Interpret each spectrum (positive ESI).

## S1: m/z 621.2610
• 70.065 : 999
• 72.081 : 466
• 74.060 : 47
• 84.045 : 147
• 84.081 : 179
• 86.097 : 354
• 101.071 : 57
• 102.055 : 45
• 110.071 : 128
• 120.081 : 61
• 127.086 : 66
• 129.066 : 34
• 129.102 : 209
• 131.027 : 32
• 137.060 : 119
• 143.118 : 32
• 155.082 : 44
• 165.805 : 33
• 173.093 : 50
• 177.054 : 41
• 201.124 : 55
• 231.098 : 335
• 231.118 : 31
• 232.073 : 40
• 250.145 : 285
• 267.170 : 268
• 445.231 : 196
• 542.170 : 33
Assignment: Fragments with one fitting formula: 173.093 C7H13N2O3+, 137.060 C8H9O2+, 129.102 C6H13N2O+, 127.086 C6H11N2O+, 120.081 C8H10N+, 110.071 C5H8N3+, 101.071 C4H9N2O+, 86.097 C5H12N+, 84.081 C5H10N+, 84.045 C4H6NO+, 72.081 C4H10N+, 70.065 C4H8N+. Commonly read as 86.097 (leucine or isoleucine immonium), 84.081 (lysine or pipecolate immonium), 70.065 (proline immonium), though other structures fit. Ranked ion formulas (unconfirmed): C25H41N4O14+ (100% of fragment height). Observed at 173 s.

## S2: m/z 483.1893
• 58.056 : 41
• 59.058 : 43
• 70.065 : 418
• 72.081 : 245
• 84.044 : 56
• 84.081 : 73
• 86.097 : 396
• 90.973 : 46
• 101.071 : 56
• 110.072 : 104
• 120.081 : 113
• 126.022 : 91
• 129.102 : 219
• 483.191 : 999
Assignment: C24H32KN2O6+; most likely C24H32N2O6 as [M+K]+. No structure assigned. Another ion of the same compound would help confirm this. Confidence 0.76. Observed at 201 s.
Peak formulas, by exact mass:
- 70.065 C4H8N+
- 72.081 C4H10N+
- 84.044 C4H6NO+
- 84.081 C5H10N+
- 86.097 C5H12N+
- 101.071 C4H9N2O+
- 120.081 C8H10N+
- 129.102 C6H13N2O+
- 483.191 precursor

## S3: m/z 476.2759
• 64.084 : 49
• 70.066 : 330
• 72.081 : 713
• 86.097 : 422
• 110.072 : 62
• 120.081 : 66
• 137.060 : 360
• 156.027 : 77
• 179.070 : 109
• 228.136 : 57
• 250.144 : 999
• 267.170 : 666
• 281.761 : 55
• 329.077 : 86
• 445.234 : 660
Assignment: Losses from the precursor: CH5N to 445.234. Ranked ion formulas (unconfirmed): C25H38N3O6+ (86% of fragment height). If right, neutral C25H37N3O6, [M+H]+. Assuming C25H38N3O6+: main product ions: 445.234 C24H33N2O6+, 267.170 C14H23N2O3+, 250.144 C14H20NO3+, 179.070 C10H11O3+, 137.060 C8H9O2+, 120.081 C8H10N+, 110.072 C5H8N3+, 86.097 C5H12N+, 72.081 C4H10N+, 70.066 C4H8N+. Observed at 202 s.

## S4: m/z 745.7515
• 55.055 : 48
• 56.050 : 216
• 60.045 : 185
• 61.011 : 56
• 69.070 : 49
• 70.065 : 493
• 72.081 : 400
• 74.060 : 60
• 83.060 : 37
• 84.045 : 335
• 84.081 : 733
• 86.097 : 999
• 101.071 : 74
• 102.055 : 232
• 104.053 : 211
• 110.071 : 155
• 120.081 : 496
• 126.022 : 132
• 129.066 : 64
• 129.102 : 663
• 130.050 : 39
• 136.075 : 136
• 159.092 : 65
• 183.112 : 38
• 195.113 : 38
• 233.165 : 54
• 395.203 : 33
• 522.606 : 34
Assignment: Fragments with one fitting formula: 159.092 C10H11N2+, 136.075 C8H10NO+, 129.102 C6H13N2O+, 129.066 C5H9N2O2+, 120.081 C8H10N+, 110.071 C5H8N3+, 102.055 C4H8NO2+, 101.071 C4H9N2O+, 86.097 C5H12N+, 84.081 C5H10N+, 84.045 C4H6NO+, 74.060 C3H8NO+, 72.081 C4H10N+, 70.065 C4H8N+, 60.045 C2H6NO+. Commonly read as 120.081 (phenylalanine immonium), 110.071 (histidine immonium), 86.097 (leucine or isoleucine immonium), though other structures fit. Observed at 223 s.

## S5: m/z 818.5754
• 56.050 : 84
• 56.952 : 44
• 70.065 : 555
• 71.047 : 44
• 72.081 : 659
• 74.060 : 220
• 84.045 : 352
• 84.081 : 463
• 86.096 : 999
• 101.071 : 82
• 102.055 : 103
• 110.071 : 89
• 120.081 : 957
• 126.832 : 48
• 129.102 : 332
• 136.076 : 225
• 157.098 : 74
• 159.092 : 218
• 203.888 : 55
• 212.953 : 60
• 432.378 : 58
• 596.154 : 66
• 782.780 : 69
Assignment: Fragments with one fitting formula: 159.092 C10H11N2+, 157.098 C7H13N2O2+, 136.076 C8H10NO+, 129.102 C6H13N2O+, 120.081 C8H10N+, 110.071 C5H8N3+, 102.055 C4H8NO2+, 101.071 C4H9N2O+, 86.096 C5H12N+, 84.081 C5H10N+, 84.045 C4H6NO+, 74.060 C3H8NO+, 72.081 C4H10N+, 70.065 C4H8N+, 56.050 C3H6N+. Commonly read as 159.092 (tryptophan immonium), 136.076 (tyrosine immonium), 120.081 (phenylalanine immonium), though other structures fit. Observed at 254 s.

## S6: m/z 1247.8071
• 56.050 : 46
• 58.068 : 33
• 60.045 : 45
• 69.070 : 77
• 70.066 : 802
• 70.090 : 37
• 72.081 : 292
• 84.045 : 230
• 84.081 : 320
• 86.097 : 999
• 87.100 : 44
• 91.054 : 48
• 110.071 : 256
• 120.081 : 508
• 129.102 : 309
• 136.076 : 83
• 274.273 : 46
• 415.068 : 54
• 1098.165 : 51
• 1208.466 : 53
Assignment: Fragments with one fitting formula: 136.076 C8H10NO+, 129.102 C6H13N2O+, 120.081 C8H10N+, 110.071 C5H8N3+, 86.097 C5H12N+, 84.081 C5H10N+, 84.045 C4H6NO+, 72.081 C4H10N+, 70.066 C4H8N+, 69.070 C5H9+. Commonly read as 120.081 (phenylalanine immonium), 110.071 (histidine immonium), 86.097 (leucine or isoleucine immonium), though other structures fit. Observed at 255 s.

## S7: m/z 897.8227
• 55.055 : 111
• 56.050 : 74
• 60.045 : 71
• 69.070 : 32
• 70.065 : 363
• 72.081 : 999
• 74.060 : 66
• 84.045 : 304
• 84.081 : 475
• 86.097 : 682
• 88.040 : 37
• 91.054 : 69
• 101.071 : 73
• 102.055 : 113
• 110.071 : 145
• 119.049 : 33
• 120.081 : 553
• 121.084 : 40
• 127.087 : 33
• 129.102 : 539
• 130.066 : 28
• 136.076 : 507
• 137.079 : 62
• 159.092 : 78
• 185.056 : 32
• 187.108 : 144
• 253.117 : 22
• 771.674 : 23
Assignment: Fragments with one fitting formula: 159.092 C10H11N2+, 136.076 C8H10NO+, 129.102 C6H13N2O+, 120.081 C8H10N+, 110.071 C5H8N3+, 102.055 C4H8NO2+, 101.071 C4H9N2O+, 91.054 C7H7+, 86.097 C5H12N+, 84.081 C5H10N+, 84.045 C4H6NO+, 74.060 C3H8NO+, 72.081 C4H10N+, 70.065 C4H8N+, 60.045 C2H6NO+, 56.050 C3H6N+, 55.055 C4H7+. Commonly read as 136.076 (tyrosine immonium), 120.081 (phenylalanine immonium), 86.097 (leucine or isoleucine immonium), though other structures fit. Observed at 263 s.

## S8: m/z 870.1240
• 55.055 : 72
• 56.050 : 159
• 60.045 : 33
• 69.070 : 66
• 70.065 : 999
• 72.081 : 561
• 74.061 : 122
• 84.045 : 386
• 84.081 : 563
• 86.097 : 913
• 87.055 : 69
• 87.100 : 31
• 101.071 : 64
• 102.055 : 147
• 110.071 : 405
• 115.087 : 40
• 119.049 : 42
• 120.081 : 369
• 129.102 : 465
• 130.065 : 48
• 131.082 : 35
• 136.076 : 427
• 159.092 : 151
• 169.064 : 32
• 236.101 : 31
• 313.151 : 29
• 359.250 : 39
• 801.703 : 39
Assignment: Fragments with one fitting formula: 159.092 C10H11N2+, 136.076 C8H10NO+, 129.102 C6H13N2O+, 120.081 C8H10N+, 110.071 C5H8N3+, 102.055 C4H8NO2+, 101.071 C4H9N2O+, 87.055 C3H7N2O+, 86.097 C5H12N+, 84.081 C5H10N+, 84.045 C4H6NO+, 74.061 C3H8NO+, 72.081 C4H10N+, 70.065 C4H8N+, 69.070 C5H9+, 56.050 C3H6N+, 55.055 C4H7+. Commonly read as 159.092 (tryptophan immonium), 136.076 (tyrosine immonium), 120.081 (phenylalanine immonium), though other structures fit. Observed at 265 s.

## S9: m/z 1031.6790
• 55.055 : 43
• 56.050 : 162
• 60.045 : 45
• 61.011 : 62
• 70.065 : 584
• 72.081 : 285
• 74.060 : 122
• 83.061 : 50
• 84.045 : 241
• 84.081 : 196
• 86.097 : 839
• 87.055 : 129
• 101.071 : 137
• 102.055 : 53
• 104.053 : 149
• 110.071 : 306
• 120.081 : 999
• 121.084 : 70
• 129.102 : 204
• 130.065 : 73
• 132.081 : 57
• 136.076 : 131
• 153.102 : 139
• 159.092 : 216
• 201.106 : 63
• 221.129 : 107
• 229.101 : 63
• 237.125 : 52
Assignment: Fragments with one fitting formula: 159.092 C10H11N2+, 153.102 C8H13N2O+, 136.076 C8H10NO+, 132.081 C9H10N+, 130.065 C9H8N+, 129.102 C6H13N2O+, 120.081 C8H10N+, 110.071 C5H8N3+, 102.055 C4H8NO2+, 101.071 C4H9N2O+, 87.055 C3H7N2O+, 86.097 C5H12N+, 84.081 C5H10N+, 84.045 C4H6NO+, 83.061 C4H7N2+, 74.060 C3H8NO+, 72.081 C4H10N+, 70.065 C4H8N+, 56.050 C3H6N+. Commonly read as 159.092 (tryptophan immonium), 120.081 (phenylalanine immonium), 110.071 (histidine immonium), though other structures fit. Observed at 268 s.

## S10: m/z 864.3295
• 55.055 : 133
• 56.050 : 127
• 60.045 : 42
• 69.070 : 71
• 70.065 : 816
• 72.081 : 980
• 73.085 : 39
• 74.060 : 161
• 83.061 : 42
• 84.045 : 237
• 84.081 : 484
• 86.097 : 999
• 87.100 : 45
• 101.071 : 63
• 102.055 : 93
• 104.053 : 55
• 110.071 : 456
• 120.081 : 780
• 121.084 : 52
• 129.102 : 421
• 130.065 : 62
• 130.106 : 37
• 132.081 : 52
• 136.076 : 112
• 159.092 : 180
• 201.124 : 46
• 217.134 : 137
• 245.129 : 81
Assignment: Fragments with one fitting formula: 159.092 C10H11N2+, 136.076 C8H10NO+, 132.081 C9H10N+, 130.065 C9H8N+, 129.102 C6H13N2O+, 120.081 C8H10N+, 110.071 C5H8N3+, 102.055 C4H8NO2+, 101.071 C4H9N2O+, 86.097 C5H12N+, 84.081 C5H10N+, 84.045 C4H6NO+, 74.060 C3H8NO+, 72.081 C4H10N+, 70.065 C4H8N+, 69.070 C5H9+, 56.050 C3H6N+, 55.055 C4H7+. Commonly read as 159.092 (tryptophan immonium), 120.081 (phenylalanine immonium), 110.071 (histidine immonium), though other structures fit. Observed at 269 s.

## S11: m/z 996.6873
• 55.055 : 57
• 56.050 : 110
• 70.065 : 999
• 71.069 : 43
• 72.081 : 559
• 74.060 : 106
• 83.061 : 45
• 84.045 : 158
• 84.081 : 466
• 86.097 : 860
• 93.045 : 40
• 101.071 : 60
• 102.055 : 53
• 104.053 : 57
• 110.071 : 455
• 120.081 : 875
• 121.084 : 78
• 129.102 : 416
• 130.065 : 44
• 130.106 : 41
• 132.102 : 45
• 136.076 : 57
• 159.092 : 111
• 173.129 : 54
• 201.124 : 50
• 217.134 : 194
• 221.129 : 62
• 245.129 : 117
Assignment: Fragments with one fitting formula: 159.092 C10H11N2+, 136.076 C8H10NO+, 129.102 C6H13N2O+, 120.081 C8H10N+, 110.071 C5H8N3+, 102.055 C4H8NO2+, 101.071 C4H9N2O+, 86.097 C5H12N+, 84.081 C5H10N+, 84.045 C4H6NO+, 74.060 C3H8NO+, 72.081 C4H10N+, 70.065 C4H8N+, 56.050 C3H6N+, 55.055 C4H7+. Commonly read as 120.081 (phenylalanine immonium), 110.071 (histidine immonium), 86.097 (leucine or isoleucine immonium), though other structures fit. Observed at 270 s.

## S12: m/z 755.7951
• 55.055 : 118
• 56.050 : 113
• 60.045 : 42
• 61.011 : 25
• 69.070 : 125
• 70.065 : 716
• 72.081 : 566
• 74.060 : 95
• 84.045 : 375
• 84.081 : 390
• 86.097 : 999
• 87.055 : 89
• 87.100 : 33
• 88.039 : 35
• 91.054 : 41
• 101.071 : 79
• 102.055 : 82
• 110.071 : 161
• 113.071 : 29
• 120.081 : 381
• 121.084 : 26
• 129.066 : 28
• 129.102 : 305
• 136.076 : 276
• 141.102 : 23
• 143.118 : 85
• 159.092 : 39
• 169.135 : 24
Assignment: Fragments with one fitting formula: 143.118 C7H15N2O+, 136.076 C8H10NO+, 129.102 C6H13N2O+, 120.081 C8H10N+, 110.071 C5H8N3+, 102.055 C4H8NO2+, 101.071 C4H9N2O+, 87.055 C3H7N2O+, 86.097 C5H12N+, 84.081 C5H10N+, 84.045 C4H6NO+, 74.060 C3H8NO+, 72.081 C4H10N+, 70.065 C4H8N+, 69.070 C5H9+, 56.050 C3H6N+, 55.055 C4H7+. Commonly read as 136.076 (tyrosine immonium), 120.081 (phenylalanine immonium), 110.071 (histidine immonium), though other structures fit. Observed at 276 s.

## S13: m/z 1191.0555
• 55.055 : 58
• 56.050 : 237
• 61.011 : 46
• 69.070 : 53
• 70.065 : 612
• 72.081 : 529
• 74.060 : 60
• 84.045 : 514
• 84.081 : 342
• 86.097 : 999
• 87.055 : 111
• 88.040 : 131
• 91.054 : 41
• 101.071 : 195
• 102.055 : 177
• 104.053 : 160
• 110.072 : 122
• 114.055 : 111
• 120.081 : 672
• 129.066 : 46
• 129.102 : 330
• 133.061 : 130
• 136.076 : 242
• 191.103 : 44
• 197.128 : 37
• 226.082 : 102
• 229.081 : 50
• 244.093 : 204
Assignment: Fragments with one fitting formula: 136.076 C8H10NO+, 129.102 C6H13N2O+, 120.081 C8H10N+, 114.055 C5H8NO2+, 110.072 C5H8N3+, 102.055 C4H8NO2+, 101.071 C4H9N2O+, 88.040 C3H6NO2+, 87.055 C3H7N2O+, 86.097 C5H12N+, 84.081 C5H10N+, 84.045 C4H6NO+, 74.060 C3H8NO+, 72.081 C4H10N+, 70.065 C4H8N+, 69.070 C5H9+, 56.050 C3H6N+, 55.055 C4H7+. Commonly read as 136.076 (tyrosine immonium), 120.081 (phenylalanine immonium), 86.097 (leucine or isoleucine immonium), though other structures fit. Observed at 287 s.

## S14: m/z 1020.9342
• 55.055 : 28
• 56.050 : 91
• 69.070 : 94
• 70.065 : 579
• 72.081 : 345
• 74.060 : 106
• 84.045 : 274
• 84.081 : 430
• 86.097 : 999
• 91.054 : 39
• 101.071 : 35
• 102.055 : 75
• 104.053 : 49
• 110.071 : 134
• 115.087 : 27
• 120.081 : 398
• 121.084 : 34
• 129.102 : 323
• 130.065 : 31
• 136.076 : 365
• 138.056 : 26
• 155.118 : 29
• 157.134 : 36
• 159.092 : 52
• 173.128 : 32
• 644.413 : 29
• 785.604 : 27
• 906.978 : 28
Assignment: Fragments with one fitting formula: 159.092 C10H11N2+, 136.076 C8H10NO+, 129.102 C6H13N2O+, 120.081 C8H10N+, 110.071 C5H8N3+, 102.055 C4H8NO2+, 86.097 C5H12N+, 84.081 C5H10N+, 84.045 C4H6NO+, 74.060 C3H8NO+, 72.081 C4H10N+, 70.065 C4H8N+, 69.070 C5H9+, 56.050 C3H6N+. Commonly read as 136.076 (tyrosine immonium), 120.081 (phenylalanine immonium), 86.097 (leucine or isoleucine immonium), though other structures fit. Observed at 307 s.

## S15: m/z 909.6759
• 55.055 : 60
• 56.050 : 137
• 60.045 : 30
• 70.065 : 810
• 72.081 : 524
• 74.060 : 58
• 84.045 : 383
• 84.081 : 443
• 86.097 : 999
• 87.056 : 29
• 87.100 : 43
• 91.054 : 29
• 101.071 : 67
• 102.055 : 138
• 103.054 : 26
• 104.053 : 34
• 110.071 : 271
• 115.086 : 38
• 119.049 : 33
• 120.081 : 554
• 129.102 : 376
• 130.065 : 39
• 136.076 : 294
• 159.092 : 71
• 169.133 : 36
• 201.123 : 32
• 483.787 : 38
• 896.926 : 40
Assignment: Fragments with one fitting formula: 159.092 C10H11N2+, 136.076 C8H10NO+, 129.102 C6H13N2O+, 120.081 C8H10N+, 110.071 C5H8N3+, 102.055 C4H8NO2+, 101.071 C4H9N2O+, 86.097 C5H12N+, 84.081 C5H10N+, 84.045 C4H6NO+, 74.060 C3H8NO+, 72.081 C4H10N+, 70.065 C4H8N+, 56.050 C3H6N+, 55.055 C4H7+. Commonly read as 136.076 (tyrosine immonium), 120.081 (phenylalanine immonium), 110.071 (histidine immonium), though other structures fit. Observed at 308 s.
